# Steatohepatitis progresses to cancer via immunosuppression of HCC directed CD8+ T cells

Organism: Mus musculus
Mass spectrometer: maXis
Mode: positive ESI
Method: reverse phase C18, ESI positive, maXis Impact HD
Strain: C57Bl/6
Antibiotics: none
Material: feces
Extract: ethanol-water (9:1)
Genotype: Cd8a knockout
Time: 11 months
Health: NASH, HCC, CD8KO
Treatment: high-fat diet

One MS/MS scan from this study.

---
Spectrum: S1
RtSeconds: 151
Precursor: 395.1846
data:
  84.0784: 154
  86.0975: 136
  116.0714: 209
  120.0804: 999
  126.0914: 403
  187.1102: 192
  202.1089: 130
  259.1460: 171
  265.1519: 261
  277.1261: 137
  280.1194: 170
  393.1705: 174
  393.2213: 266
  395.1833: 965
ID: By mass alone: 116.0714 C5H10NO2+, 86.0975 C5H12N+.
